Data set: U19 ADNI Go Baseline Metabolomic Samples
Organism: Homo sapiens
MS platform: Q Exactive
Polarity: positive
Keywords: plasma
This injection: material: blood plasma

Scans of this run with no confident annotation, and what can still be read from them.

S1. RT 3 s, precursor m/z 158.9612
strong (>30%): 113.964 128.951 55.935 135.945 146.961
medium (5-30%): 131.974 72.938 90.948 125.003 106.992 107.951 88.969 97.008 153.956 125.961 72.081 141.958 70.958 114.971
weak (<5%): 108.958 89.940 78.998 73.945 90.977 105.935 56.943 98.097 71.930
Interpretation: Reads as inorganic or metal-containing ion. (p = 0.80)

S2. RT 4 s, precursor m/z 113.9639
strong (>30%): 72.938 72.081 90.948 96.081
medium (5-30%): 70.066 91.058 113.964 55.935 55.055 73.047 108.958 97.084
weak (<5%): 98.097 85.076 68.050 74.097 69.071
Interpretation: Probably not a sample metabolite as such: iron adduct ion, FeC2H4NO+. This scan alone may not settle the call. (p = 0.95)

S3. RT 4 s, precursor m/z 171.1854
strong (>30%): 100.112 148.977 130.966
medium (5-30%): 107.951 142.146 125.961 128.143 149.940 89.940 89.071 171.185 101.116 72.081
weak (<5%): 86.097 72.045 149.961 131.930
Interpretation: C10H23N2+; most likely C10H22N2 as [M+H]+. No structure assigned. (p = 0.81).
Fragment ions: 72.081 C4H10N+ (C6H13N lost); 86.097 C5H12N+ (C5H11N lost); 100.112 C6H14N+ (C4H9N lost); 128.143 C8H18N+ (C2H5N lost); 171.185 precursor

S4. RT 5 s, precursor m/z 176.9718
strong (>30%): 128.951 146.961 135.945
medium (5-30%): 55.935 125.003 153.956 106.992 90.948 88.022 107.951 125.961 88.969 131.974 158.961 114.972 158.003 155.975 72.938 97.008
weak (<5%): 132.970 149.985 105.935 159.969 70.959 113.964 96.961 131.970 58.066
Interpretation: Reads as inorganic or metal-containing ion. (p = 0.80)

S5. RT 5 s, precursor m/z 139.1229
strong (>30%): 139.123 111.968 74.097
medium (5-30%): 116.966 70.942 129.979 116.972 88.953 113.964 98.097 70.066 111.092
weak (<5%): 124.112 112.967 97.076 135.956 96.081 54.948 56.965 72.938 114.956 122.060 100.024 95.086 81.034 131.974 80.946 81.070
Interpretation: Ion formula probably C8H15N2+. This spectrum alone may not be enough to confirm it.

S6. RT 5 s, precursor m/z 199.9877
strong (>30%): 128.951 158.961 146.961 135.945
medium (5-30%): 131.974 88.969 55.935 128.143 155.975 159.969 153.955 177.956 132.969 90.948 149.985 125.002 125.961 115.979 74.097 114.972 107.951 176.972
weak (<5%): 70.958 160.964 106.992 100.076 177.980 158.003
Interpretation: Reads as inorganic or metal-containing ion. (p = 0.80)

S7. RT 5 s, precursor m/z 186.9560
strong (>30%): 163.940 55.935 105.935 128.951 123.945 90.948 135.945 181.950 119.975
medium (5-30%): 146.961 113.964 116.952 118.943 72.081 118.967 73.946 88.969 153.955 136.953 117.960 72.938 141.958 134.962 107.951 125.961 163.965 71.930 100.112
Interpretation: Reads as inorganic or metal-containing ion. (p = 0.80)

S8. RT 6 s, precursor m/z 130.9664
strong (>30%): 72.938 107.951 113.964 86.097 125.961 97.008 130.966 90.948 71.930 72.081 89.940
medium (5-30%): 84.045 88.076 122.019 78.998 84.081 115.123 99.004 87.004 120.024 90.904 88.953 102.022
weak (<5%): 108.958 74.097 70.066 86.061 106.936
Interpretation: Probably not a sample metabolite as such: iron adduct ion, FeC2H5NO2+. (p = 0.97)

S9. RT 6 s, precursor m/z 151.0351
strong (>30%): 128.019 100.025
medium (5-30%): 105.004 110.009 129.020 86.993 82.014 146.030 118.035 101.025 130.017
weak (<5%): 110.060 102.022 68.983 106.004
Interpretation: Probably not a sample metabolite as such: magnesium adduct ion, MgC5H7N2O2+. (p = 0.79)

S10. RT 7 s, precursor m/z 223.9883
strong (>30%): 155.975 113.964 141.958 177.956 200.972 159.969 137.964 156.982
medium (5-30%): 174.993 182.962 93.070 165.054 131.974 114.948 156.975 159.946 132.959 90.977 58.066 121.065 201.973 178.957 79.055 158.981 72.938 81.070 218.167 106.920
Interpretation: Reads as inorganic or metal-containing ion. (p = 0.80)

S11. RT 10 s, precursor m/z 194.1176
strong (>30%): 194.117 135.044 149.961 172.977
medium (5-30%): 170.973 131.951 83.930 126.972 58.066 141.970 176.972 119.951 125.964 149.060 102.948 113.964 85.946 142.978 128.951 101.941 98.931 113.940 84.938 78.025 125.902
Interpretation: Ion formula probably C11H16NO2+. This scan alone may not settle the call. Some main peaks are unassigned, so the spectrum may be mixed.

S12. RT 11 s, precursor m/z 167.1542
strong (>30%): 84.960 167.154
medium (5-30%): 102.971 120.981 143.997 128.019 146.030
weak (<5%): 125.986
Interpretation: Ion formula probably C10H19N2+. This spectrum alone may not be enough to confirm it. Some main peaks are unassigned, so the spectrum may be mixed.

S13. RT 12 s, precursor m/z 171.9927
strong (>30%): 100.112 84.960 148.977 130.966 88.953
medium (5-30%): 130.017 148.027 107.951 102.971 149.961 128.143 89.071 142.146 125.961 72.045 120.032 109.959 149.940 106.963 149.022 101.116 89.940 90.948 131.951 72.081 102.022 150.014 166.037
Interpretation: Reads as inorganic or metal-containing ion. This scan alone may not settle the call. (p = 0.78)

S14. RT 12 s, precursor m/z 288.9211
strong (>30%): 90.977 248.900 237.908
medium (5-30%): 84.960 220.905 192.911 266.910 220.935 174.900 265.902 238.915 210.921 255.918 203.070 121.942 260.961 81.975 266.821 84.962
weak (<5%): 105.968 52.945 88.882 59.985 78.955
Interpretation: Reads as inorganic or metal-containing ion. (p = 0.80)

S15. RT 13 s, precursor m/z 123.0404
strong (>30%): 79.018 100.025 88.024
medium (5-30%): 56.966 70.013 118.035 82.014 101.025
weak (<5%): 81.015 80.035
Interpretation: Probably not a sample metabolite as such: magnesium adduct ion, MgC4H7N2O+. This scan alone may not settle the call. (p = 0.85)

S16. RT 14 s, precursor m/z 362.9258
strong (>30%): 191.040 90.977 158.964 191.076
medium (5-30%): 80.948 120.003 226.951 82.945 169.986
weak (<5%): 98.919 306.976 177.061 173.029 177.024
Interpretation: Reads as inorganic or metal-containing ion. (p = 0.80)

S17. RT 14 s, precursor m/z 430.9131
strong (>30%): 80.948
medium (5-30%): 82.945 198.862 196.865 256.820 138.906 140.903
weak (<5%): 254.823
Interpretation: Reads as inorganic or metal-containing ion. (p = 0.80)

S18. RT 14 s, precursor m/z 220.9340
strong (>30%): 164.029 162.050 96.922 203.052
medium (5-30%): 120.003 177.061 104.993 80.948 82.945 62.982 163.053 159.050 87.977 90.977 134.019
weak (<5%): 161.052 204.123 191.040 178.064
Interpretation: Reads as inorganic or metal-containing ion. This scan alone may not settle the call. (p = 0.78)

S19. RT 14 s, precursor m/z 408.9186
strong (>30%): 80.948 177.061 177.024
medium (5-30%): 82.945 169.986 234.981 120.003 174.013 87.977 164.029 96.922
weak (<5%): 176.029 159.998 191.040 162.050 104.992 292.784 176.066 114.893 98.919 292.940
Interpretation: Reads as inorganic or metal-containing ion. This scan alone may not settle the call. (p = 0.78)
